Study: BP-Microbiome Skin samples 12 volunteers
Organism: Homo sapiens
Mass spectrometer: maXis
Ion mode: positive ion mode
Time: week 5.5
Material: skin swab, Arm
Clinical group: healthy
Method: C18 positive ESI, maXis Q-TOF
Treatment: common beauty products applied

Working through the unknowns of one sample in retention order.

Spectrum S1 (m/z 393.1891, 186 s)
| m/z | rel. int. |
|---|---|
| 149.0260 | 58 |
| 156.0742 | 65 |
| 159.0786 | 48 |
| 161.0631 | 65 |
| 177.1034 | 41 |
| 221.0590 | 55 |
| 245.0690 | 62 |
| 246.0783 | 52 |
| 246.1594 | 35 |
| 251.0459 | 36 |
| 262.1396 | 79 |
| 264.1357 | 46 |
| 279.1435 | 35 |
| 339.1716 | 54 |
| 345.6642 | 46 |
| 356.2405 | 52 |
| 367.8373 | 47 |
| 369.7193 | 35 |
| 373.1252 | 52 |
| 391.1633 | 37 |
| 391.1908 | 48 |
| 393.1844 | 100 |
Best ion formula, uncertain: C19H30NaO7+. This ion alone may not settle the call. Much of the strong signal is not assigned to this ion.

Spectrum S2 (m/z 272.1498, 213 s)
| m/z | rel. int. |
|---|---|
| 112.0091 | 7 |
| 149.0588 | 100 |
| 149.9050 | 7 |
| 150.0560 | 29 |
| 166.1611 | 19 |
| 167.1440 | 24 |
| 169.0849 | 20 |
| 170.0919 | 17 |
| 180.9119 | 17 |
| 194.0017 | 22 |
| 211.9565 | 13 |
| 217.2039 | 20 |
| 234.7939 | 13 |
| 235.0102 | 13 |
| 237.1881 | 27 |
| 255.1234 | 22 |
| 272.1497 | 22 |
Precursor loses NH3 to 255.1234. By mass alone: 167.1440 C11H19O+. Tentative formulas, best first: C13H22NO5+, score 0.45. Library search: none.

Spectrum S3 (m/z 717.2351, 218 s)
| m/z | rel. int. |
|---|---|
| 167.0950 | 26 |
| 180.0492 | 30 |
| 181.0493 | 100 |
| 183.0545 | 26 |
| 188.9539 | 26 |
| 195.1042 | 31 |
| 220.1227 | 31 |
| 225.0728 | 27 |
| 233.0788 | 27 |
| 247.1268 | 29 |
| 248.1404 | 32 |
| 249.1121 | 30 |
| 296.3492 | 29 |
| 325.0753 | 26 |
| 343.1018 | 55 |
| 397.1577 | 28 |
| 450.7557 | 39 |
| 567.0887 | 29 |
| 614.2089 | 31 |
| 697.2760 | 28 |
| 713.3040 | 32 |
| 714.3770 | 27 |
Best ion formula, uncertain: C35H41O16+. This ion alone may not settle the call. Much of the strong signal is not assigned to this ion.
